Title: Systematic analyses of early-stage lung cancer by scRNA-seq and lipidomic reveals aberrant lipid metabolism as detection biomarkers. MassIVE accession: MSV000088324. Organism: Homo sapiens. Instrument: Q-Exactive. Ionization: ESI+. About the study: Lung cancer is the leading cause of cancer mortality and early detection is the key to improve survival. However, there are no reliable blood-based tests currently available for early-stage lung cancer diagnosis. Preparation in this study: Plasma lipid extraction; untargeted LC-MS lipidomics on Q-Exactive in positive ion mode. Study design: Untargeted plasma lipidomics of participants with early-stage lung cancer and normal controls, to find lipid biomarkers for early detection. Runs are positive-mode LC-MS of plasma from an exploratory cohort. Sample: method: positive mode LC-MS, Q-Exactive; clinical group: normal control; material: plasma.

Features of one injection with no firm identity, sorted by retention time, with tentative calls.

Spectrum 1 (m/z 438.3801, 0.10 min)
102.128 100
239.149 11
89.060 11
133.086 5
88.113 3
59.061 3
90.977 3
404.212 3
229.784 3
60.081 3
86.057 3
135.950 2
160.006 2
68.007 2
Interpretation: Best ion formula, uncertain: C23H52NO6+. Class: Organooxygen compounds. Estimated probability 0.76.
Fragment ions: 239.149 C10H23O6+

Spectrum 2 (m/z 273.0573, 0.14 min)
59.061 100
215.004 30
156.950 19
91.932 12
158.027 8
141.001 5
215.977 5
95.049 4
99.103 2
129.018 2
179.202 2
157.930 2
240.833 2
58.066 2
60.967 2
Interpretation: By mass alone: 59.061 C2H7N2+. Formula candidates: C10H14ClN4OS+ (score 0.37, explains 66%). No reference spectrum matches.

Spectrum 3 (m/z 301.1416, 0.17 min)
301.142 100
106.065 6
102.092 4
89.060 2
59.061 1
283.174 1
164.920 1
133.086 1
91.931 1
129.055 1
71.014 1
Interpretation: By mass alone: 106.065 C7H8N+, 89.060 C4H9O2+, 71.014 C3H3O2+, 59.061 C2H7N2+. No confident formula. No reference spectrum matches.

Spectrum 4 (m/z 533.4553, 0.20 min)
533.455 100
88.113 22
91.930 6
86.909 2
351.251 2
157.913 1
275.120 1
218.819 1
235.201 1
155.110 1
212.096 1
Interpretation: Ion formula C32H62NaO4+; adduct and structure open. This ion alone may not settle the call.

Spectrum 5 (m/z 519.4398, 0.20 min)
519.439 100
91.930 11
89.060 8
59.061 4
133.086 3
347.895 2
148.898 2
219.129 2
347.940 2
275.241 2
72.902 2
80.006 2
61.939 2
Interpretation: Ion formula C31H60NaO4+; adduct and structure open. This ion alone may not settle the call.

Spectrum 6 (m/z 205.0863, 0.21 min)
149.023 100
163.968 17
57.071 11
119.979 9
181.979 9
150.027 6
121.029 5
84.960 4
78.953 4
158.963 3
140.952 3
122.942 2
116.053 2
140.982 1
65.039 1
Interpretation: Tentatively Monobutyl phthalate, CCCCOC(=O)c1ccccc1C(=O)O or a related isomer (C12H14O4, [M+H-H2O]+). Class: Benzene and substituted derivatives. Estimated probability 0.55.
Fragment ions: 149.023 C8H5O3+ | 121.029 C7H5O2+ | 57.071 C4H9+
Structure candidates for C12H14O4 [M+H-H2O]+, most likely first: Monobutyl phthalate, CCCCOC(=O)c1ccccc1C(=O)O (0.28) | none of these (0.72)

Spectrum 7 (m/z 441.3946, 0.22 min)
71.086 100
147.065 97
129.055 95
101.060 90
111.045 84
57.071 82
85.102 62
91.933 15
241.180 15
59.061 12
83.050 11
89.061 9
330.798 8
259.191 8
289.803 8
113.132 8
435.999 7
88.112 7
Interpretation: Likely formula C27H52O4 ([M+H]+, ion C27H53O4+). Class: Fatty Acyls. Estimated probability 0.87.
Fragment ions: 259.191 C14H27O4+ | 241.180 C14H25O3+ | 147.065 C6H11O4+ | 129.055 C6H9O3+ | 113.132 C8H17+ | 111.045 C6H7O2+ | 101.060 C5H9O2+ | 85.102 C6H13+ | 83.050 C5H7O+ | 71.086 C5H11+ | 57.071 C4H9+
Structure candidates for C27H52O4 [M+H]+, most likely first: CCCCCCCCCCCCCOC(=O)CCCCC(=O)OCCCCCCCC (in silico) (0.14) | none of these (0.86)

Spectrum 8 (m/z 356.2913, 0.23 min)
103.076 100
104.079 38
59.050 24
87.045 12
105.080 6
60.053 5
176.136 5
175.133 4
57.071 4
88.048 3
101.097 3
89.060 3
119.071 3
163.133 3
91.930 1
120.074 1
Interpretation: Likely formula C17H36O6 ([M+NH4]+, ion C17H40NO6+). What was isolated is the M+2 isotope of that ion. Estimated probability 0.70.
